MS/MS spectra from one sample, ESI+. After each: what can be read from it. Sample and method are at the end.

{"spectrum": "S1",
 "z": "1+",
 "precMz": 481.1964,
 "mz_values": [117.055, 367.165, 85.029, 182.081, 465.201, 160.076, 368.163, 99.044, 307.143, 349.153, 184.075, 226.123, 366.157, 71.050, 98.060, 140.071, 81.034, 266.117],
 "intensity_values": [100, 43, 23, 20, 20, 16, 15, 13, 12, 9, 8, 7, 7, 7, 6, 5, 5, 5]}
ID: Fragments with one fitting formula: 160.076 C10H10NO+, 140.071 C7H10NO2+, 117.055 C5H9O3+, 99.044 C5H7O2+, 98.060 C5H8NO+, 85.029 C4H5O2+. RT 11.8 min.

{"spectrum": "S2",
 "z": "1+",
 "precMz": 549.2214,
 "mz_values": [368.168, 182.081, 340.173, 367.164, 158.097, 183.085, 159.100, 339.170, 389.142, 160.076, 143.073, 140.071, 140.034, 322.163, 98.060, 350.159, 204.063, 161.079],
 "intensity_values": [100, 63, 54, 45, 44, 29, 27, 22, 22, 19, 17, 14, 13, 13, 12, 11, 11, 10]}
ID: Fragments with one fitting formula: 160.076 C10H10NO+, 158.097 C11H12N+, 140.071 C7H10NO2+, 140.034 C6H6NO3+, 98.060 C5H8NO+. RT 11.8 min.

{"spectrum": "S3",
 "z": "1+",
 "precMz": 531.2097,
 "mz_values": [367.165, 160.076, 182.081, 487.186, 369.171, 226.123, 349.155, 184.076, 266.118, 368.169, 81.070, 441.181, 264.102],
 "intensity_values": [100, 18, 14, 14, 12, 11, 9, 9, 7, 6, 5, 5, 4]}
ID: Fragments with one fitting formula: 160.076 C10H10NO+. Ranked ion formulas (unconfirmed): C28H32N2NaO7+ 0.10. RT 11.8 min.

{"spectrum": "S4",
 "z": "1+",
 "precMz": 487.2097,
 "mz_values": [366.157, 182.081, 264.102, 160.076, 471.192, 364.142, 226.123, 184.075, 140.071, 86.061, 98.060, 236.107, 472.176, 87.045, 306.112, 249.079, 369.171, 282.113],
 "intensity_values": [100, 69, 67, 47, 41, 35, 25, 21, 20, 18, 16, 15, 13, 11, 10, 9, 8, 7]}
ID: Fragments with one fitting formula: 160.076 C10H10NO+, 140.071 C7H10NO2+, 98.060 C5H8NO+, 87.045 C4H7O2+, 86.061 C4H8NO+. RT 11.8 min.

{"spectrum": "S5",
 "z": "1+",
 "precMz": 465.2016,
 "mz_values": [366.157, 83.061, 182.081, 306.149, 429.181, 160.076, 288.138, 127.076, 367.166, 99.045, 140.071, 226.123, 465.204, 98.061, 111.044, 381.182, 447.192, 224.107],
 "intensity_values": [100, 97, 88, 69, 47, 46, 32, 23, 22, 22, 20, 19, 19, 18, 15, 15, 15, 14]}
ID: Ion formula probably C26H29N2O6+. Estimated probability 0.60. RT 11.8 min.
Assigned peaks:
m/z 83.061 C4H7N2+
m/z 98.061 C5H8NO+
m/z 99.045 C5H7O2+
m/z 111.044 C6H7O2+
m/z 127.076 C7H11O2+
m/z 140.071 C7H10NO2+
m/z 160.076 C10H10NO+
m/z 182.081 C9H12NO3+
m/z 224.107 C15H14NO+
m/z 226.123 C15H16NO+
m/z 306.149 C20H20NO2+ loss of C6H9NO4
m/z 366.157 C21H22N2O4+•
m/z 367.166 C21H23N2O4+ loss of C5H6O2
m/z 381.182 C22H25N2O4+ loss of C4H4O2
m/z 429.181 C26H25N2O4+ loss of 2 H2O
m/z 447.192 C26H27N2O5+ loss of H2O
m/z 465.204 C26H29N2O6+ (precursor)

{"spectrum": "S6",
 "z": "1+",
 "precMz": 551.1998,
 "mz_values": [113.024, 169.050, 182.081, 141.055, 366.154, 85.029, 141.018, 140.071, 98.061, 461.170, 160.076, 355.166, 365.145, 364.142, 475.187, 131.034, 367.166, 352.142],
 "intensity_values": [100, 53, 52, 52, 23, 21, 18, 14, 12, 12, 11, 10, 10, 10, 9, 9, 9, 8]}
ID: Fragments with one fitting formula: 160.076 C10H10NO+, 141.055 C7H9O3+, 141.018 C6H5O4+, 140.071 C7H10NO2+, 131.034 C5H7O4+, 113.024 C5H5O3+, 98.061 C5H8NO+, 85.029 C4H5O2+. Ranked ion formulas (unconfirmed): C27H32N2NaO9+ 0.25. RT 11.9 min.

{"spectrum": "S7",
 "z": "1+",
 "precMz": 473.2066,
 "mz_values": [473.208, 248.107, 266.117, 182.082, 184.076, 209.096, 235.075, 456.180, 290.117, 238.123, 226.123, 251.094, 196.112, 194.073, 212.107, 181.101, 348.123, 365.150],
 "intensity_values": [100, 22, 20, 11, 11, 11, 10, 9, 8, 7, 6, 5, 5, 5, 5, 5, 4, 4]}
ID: Mass differences fit NH3 to 456.180. Ranked ion formulas (unconfirmed): C28H29N2O5+ 0.60; C20H33N4O7S+ 0.39. Top candidate: [M+H]+ of C28H28N2O5. If C28H29N2O5+: main product ions: 456.180 C28H26NO5+, 365.150 C21H21N2O4+, 290.117 C19H16NO2+, 266.117 C17H16NO2+, 248.107 C17H14NO+, 238.123 C16H16NO+, 235.075 C16H11O2+, 226.123 C15H16NO+, 212.107 C14H14NO+, 209.096 C15H13O+, 196.112 C14H14N+, 184.076 C12H10NO+, 182.082 C9H12NO3+, 181.101 C14H13+. RT 11.9 min.

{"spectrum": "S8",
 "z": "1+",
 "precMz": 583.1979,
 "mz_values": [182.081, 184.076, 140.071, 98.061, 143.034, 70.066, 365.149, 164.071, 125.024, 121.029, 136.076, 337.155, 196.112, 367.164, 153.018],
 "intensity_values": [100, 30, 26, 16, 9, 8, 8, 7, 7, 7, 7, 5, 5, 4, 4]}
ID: Fragments with one fitting formula: 143.034 C6H7O4+, 140.071 C7H10NO2+, 136.076 C8H10NO+, 125.024 C6H5O3+, 98.061 C5H8NO+. RT 12.0 min.

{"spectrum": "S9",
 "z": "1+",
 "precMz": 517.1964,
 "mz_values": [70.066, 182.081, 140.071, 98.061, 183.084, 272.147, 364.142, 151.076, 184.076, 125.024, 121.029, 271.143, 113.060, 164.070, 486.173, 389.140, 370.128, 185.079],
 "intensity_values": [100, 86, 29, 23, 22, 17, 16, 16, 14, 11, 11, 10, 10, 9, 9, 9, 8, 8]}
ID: Fragments with one fitting formula: 151.076 C9H11O2+, 140.071 C7H10NO2+, 125.024 C6H5O3+, 113.060 C6H9O2+, 98.061 C5H8NO+. RT 12.0 min.

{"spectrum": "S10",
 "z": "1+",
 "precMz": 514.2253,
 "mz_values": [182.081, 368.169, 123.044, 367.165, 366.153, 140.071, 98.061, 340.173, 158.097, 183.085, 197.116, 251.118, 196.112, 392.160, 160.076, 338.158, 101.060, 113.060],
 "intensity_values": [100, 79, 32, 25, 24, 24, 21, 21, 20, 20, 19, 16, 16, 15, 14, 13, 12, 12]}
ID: Mass differences fit C6H10O4 to 368.169. Fragments with one fitting formula: 160.076 C10H10NO+, 158.097 C11H12N+, 140.071 C7H10NO2+, 123.044 C7H7O2+, 113.060 C6H9O2+, 101.060 C5H9O2+, 98.061 C5H8NO+. RT 12.0 min.

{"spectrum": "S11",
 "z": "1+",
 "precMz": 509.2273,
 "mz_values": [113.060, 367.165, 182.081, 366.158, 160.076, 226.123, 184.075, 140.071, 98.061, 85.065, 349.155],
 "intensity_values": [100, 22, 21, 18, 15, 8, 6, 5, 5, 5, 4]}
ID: Fragments with one fitting formula: 160.076 C10H10NO+, 140.071 C7H10NO2+, 113.060 C6H9O2+. RT 12.0 min.

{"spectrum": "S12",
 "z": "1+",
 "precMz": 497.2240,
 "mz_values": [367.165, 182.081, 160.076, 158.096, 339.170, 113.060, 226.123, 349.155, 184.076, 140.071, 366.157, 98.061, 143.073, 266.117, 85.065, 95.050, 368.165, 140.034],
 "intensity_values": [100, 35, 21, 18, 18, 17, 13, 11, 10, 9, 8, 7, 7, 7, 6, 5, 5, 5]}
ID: Fragments with one fitting formula: 160.076 C10H10NO+, 158.096 C11H12N+, 140.071 C7H10NO2+, 113.060 C6H9O2+, 98.061 C5H8NO+, 95.050 C6H7O+, 85.065 C5H9O+. Ranked ion formulas (unconfirmed): C22H33N4O9+ 0.19. RT 12.0 min.

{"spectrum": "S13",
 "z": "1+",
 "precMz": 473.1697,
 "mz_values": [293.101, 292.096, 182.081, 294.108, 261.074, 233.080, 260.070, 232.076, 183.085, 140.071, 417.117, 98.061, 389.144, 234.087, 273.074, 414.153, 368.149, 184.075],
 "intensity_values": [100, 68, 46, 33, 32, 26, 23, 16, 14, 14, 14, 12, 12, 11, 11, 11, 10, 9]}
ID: Fragments with one fitting formula: 140.071 C7H10NO2+, 98.061 C5H8NO+. RT 12.1 min.

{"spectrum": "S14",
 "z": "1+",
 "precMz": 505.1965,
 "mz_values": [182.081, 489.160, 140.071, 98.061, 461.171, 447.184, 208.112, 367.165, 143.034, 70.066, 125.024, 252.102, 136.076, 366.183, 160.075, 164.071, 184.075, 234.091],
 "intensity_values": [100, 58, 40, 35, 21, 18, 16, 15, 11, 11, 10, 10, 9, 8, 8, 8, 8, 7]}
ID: Fragments with one fitting formula: 143.034 C6H7O4+, 140.071 C7H10NO2+, 136.076 C8H10NO+, 125.024 C6H5O3+, 98.061 C5H8NO+. RT 12.1 min.

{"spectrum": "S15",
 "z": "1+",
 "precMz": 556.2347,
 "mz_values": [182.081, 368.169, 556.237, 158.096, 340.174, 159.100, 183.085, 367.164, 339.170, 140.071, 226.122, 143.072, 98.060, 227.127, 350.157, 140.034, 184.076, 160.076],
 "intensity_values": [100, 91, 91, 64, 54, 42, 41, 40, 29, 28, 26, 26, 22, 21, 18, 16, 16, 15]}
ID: Fragments with one fitting formula: 158.096 C11H12N+, 140.071 C7H10NO2+, 140.034 C6H6NO3+, 98.060 C5H8NO+. RT 12.1 min.

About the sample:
Organism listed for the study: Streptomyces
Acquired on: Q Exactive
Genotype: wild type
Extract: methanol
Data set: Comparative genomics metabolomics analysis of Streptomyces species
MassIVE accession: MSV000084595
